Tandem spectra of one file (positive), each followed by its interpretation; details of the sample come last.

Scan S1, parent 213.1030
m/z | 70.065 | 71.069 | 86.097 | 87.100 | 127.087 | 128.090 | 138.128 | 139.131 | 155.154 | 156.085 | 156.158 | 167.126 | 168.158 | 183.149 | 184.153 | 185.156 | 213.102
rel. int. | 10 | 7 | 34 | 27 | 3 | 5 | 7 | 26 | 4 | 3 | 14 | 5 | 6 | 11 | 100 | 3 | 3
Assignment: Low-mass fragments fit 138.128 C9H16N+. RT = 6.3 min

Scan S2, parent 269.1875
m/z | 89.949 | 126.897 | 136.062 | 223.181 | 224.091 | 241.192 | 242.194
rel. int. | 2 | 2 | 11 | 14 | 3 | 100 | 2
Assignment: Best ion formula, uncertain: C14H25N2O3+. RT = 8.2 min.
Peak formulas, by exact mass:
m/z 136.062 C7H8N2O+•
m/z 223.181 C13H23N2O+ (CH2O2 lost)
m/z 241.192 C13H25N2O2+ (CO lost)

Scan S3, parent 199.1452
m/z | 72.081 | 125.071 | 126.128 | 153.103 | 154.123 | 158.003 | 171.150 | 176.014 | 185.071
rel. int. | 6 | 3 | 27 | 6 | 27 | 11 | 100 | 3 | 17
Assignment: C10H19N2O2+; most likely C10H18N2O2 as [M+H]+. No structure assigned. RT = 6.0 min.
Chance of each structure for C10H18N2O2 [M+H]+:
30% 3,6-Diisopropylpiperazine-2,5-dione, CC(C)C1NC(=O)C(C(C)C)NC1=O
70% not listed
Peak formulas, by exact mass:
m/z 72.081 C4H10N+ (C6H9NO2 lost)
m/z 126.128 C8H16N+ (C2H3NO2 lost)
m/z 153.103 C8H13N2O+ (C2H6O lost)
m/z 154.123 C9H16NO+ (CH3NO lost)
m/z 171.150 C9H19N2O+ (CO lost)

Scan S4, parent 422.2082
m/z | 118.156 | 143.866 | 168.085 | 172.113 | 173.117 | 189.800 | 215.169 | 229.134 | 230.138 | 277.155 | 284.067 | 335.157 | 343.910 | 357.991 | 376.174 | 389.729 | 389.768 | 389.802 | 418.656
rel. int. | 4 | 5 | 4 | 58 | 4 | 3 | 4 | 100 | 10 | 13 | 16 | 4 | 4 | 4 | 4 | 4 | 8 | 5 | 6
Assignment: Best ion formula, uncertain: C24H28N3O4+. RT = 10.6 min.
Peak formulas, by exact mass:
m/z 172.113 C12H14N+
m/z 229.134 C14H17N2O+ (C10H11NO3 lost)
m/z 277.155 C15H21N2O3+ (C9H7NO lost)
m/z 284.067 C14H10N3O4+ (C10H18 lost)

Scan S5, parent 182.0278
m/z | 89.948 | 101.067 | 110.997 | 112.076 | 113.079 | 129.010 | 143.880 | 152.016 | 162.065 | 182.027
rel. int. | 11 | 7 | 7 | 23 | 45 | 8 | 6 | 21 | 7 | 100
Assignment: Precursor loses CH2O to 152.016. RT = 6.6 min

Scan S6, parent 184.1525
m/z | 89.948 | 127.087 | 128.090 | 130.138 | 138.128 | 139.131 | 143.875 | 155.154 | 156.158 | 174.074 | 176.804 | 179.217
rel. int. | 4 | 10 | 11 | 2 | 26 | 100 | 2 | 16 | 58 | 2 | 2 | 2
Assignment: Best ion formula, uncertain: C10H19N2O+. What was isolated is the M+1 isotope of that ion. RT = 6.3 min

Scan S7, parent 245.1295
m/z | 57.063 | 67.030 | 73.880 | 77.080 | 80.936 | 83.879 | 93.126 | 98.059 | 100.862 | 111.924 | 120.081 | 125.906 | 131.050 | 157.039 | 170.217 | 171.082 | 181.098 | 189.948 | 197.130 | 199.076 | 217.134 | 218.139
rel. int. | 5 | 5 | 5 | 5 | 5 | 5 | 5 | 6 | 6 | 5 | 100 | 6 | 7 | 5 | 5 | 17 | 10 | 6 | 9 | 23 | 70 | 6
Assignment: Likely cyclo(L-Phe-D-Pro), O=C1NC(Cc2ccccc2)C(=O)N2CCCC12 or a close isomer (C14H16N2O2, [M+H]+). Likely class: Carboxylic acids and derivatives. RT = 8.6 min.
Chance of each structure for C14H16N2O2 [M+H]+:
88% cyclo(L-Phe-D-Pro), O=C1NC(Cc2ccccc2)C(=O)N2CCCC12
12% not listed
Peak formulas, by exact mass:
m/z 67.030 C3H3N2+ (C11H14O2 lost)
m/z 98.059 C5H8NO+ (C9H9NO lost)
m/z 120.081 C8H10N+ (C6H7NO2 lost)
m/z 131.050 C9H7O+ (C5H10N2O lost)
m/z 171.082 C12H11O+ (C2H6N2O lost)
m/z 181.098 C9H13N2O2+ (C5H4 lost)
m/z 199.076 C13H11O2+ (CH6N2 lost)
m/z 217.134 C13H17N2O+ (CO lost)

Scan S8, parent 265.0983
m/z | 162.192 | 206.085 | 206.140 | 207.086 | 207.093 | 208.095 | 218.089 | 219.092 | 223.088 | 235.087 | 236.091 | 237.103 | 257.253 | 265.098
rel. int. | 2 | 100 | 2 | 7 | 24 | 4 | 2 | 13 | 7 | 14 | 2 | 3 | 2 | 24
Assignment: Tentatively Perlolyrine, OCc1ccc(-c2nccc3c2[nH]c2ccccc23)o1 (C16H12N2O2, [M+H]+). RT = 8.0 min.
Chance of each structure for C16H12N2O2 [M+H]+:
67% Perlolyrine, OCc1ccc(-c2nccc3c2[nH]c2ccccc23)o1
5% [2-(9H-pyrido[3,4-b]indol-1-yl)furan-3-yl]methanol, OCc1ccoc1-c1nccc2c1[nH]c1ccccc12
4% OCc1ccc(-c2nccc3[nH]c4ccccc4c23)o1
24% not listed
Peak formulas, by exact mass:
m/z 206.085 C14H10N2+•
m/z 207.093 C14H11N2+ (C2H2O2 lost)
m/z 219.092 C15H11N2+ (CH2O2 lost)
m/z 223.088 C14H11N2O+ (C2H2O lost)
m/z 235.087 C15H11N2O+ (CH2O lost)
m/z 265.098 C16H13N2O2+ precursor

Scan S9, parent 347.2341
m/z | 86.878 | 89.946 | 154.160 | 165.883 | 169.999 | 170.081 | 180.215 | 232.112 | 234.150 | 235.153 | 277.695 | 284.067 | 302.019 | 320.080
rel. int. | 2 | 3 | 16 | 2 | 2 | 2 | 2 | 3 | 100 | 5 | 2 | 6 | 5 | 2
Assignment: Low-mass fragments fit 154.160 C10H20N+. Candidate ion formulas, none certain: C20H31N2O3+ (38% of fragment height). RT = 14.4 min

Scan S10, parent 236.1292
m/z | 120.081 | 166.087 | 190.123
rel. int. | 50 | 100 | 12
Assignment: Tentatively Phe-C4:0, CCCC(=O)NC(Cc1ccccc1)C(=O)O (C13H17NO3, [M+H]+). Likely class: Carboxylic acids and derivatives. RT = 10.9 min.
Chance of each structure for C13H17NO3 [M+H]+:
53% Phe-C4:0, CCCC(=O)NC(Cc1ccccc1)C(=O)O
18% 2-(2-methylpropanoylamino)-3-phenylpropanoic acid, CC(C)C(=O)NC(Cc1ccccc1)C(=O)O
29% not listed
Peak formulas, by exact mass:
m/z 120.081 C8H10N+ (C5H8O3 lost)
m/z 166.087 C9H12NO2+ (C4H6O lost)
m/z 190.123 C12H16NO+ (CH2O2 lost)

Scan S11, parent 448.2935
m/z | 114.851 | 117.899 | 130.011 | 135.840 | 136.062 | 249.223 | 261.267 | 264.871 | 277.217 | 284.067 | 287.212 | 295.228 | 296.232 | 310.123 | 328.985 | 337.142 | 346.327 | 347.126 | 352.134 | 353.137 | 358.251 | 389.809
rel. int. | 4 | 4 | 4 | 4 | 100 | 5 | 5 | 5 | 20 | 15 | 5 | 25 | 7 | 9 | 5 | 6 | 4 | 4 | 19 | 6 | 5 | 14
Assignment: Best ion formula, uncertain: C23H38N5O4+. RT = 13.4 min.
Peak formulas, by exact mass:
m/z 136.062 C5H6N5+
m/z 249.223 C17H29O+ (C6H9N5O3 lost)
m/z 277.217 C18H29O2+ (C5H9N5O2 lost)
m/z 287.212 C18H27N2O+ (C5H11N3O3 lost)
m/z 295.228 C18H31O3+ (C5H7N5O lost)
m/z 358.251 C21H32N3O2+ (C2H6N2O2 lost)

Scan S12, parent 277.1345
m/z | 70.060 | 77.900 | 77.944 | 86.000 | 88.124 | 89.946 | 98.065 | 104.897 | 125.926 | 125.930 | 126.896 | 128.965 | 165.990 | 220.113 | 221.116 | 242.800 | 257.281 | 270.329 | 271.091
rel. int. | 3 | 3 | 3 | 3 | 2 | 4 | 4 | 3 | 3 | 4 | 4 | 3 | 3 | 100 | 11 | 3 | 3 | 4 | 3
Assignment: Best ion formula, uncertain: C18H17N2O+. RT = 9.5 min.
Peak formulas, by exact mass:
m/z 220.113 C16H14N+ (C2H3NO lost)

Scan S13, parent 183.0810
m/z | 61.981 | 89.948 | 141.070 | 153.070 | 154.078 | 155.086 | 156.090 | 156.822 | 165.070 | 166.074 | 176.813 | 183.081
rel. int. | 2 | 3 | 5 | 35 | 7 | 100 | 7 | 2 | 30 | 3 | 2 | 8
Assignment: C13H11O+; most likely C13H10O as [M+H]+. No structure assigned. RT = 12.3 min.
Peak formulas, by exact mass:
m/z 141.070 C11H9+ (C2H2O lost)
m/z 153.070 C12H9+ (CH2O lost)
m/z 155.086 C12H11+ (CO lost)
m/z 165.070 C13H9+ (H2O lost)
m/z 183.081 C13H11O+ precursor

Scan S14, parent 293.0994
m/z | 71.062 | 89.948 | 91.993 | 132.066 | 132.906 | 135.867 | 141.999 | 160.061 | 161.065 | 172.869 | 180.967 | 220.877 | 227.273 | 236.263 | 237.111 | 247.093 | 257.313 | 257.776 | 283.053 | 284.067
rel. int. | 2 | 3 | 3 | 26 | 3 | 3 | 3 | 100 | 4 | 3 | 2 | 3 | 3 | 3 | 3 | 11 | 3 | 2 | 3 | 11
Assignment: Best ion formula, uncertain: C10H17N2O8+. This spectrum alone may not be enough to confirm it. RT = 13.1 min.
Chance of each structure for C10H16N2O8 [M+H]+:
35% EDTA, O=C(O)CN(CCN(CC(=O)O)CC(=O)O)CC(=O)O
65% not listed
Peak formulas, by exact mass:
m/z 132.066 C5H10NO3+ (C5H7NO5 lost)
m/z 160.061 C6H10NO4+ (C4H7NO4 lost)
m/z 247.093 C9H15N2O6+ (CH2O2 lost)

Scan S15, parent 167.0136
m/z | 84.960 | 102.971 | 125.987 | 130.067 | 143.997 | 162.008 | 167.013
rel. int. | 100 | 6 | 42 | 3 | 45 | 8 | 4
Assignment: Reads as inorganic or metal-containing ion. RT = 7.5 min

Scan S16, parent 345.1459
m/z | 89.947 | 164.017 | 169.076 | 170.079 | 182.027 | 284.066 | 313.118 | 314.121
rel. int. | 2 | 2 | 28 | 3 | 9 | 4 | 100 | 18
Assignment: Candidate ion formulas, none certain: C18H21N2O5+ (35% of fragment height). RT = 5.5 min

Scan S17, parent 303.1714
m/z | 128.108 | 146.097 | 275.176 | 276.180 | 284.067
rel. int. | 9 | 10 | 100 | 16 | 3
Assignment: Precursor loses CO to 275.176. Candidate ion formulas, none certain: C17H23N2O3+ (70% of fragment height). Top candidate: [M+H]+ of C17H22N2O3. Assuming C17H23N2O3+: fragment formulas: 275.176 C16H23N2O2+, 146.097 C10H12N+, 128.108 C7H14NO+. RT = 14.2 min

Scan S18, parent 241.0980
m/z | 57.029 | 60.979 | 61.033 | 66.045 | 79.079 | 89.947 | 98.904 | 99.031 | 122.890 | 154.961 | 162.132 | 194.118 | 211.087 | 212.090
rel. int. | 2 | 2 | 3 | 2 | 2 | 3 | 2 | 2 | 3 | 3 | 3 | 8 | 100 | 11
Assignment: Best ion formula, uncertain: C14H13N2O2+. This scan alone may not settle the call. RT = 11.8 min.
Peak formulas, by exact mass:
m/z 211.087 C13H11N2O+ (CH2O lost)

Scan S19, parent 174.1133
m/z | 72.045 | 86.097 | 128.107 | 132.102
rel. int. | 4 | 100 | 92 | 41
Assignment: Tentatively N-acetyl-l-leucine, CC(=O)NC(CC(C)C)C(=O)O or a related isomer (C8H15NO3, [M+H]+). Likely class: Carboxylic acids and derivatives. RT = 6.3 min.
Chance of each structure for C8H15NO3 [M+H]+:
63% N-acetyl-l-leucine, CC(=O)NC(CC(C)C)C(=O)O
6% N-Acetyl-allo-isoleucine, CCC(C)C(NC(C)=O)C(=O)O
6% N-acetyl-d-norleucine, CCCCC(NC(C)=O)C(=O)O
25% not listed
Peak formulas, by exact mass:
m/z 86.097 C5H12N+ (C3H4O3 lost)
m/z 128.107 C7H14NO+ (CH2O2 lost)
m/z 132.102 C6H14NO2+ (C2H2O lost)

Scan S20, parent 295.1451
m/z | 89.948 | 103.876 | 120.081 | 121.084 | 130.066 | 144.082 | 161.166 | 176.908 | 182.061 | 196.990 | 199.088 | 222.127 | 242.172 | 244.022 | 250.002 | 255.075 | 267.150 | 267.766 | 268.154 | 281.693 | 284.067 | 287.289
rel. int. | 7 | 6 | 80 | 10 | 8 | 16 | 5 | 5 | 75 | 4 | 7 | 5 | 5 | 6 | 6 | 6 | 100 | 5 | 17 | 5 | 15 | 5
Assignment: C18H19N2O2+; most likely C18H18N2O2 as [M+H]+. No structure assigned. RT = 11.2 min.
Peak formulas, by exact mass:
m/z 120.081 C8H10N+ (C10H9NO2 lost)
m/z 130.066 C9H8N+ (C9H11NO2 lost)
m/z 144.082 C10H10N+ (C8H9NO2 lost)
m/z 182.061 C12H8NO+ (C6H11NO lost)
m/z 267.150 C17H19N2O+ (CO lost)

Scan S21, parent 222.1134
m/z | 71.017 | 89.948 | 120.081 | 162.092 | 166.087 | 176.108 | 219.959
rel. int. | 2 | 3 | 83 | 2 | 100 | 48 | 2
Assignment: [M+H]+ of C12H15NO3, probably 3-phenyl-2-(propanoylamino)propanoic acid, CCC(=O)NC(Cc1ccccc1)C(=O)O. Likely class: Carboxylic acids and derivatives. RT = 9.0 min.
Chance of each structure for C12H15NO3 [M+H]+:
74% 3-phenyl-2-(propanoylamino)propanoic acid, CCC(=O)NC(Cc1ccccc1)C(=O)O
26% not listed
Peak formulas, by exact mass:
m/z 120.081 C8H10N+ phenylalanine immonium
m/z 166.087 C9H12NO2+ (piece *NC(Cc1ccccc1)C(=O)O)
m/z 176.108 C11H14NO+ (CH2O2 lost)

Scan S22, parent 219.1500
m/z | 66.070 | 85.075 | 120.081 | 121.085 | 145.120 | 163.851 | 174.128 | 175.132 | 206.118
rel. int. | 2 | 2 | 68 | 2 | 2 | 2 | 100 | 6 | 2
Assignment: C13H19N2O+; most likely C13H18N2O as [M+H]+. No structure assigned. RT = 9.1 min.
Peak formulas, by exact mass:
m/z 120.081 C8H10N+ (C5H9NO lost)
m/z 174.128 C12H16N+ (CH3NO lost)

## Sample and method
Organism or sample type: Pseudomonas
Study design: Actinobacteria isolated from ancient polar environments were cultured and their extracts profiled by LC-MS to assess specialized metabolite potential. Each isolate has two runs, and the study compares metabolite profiles across isolates and taxa.
Strain: KRD198
Title: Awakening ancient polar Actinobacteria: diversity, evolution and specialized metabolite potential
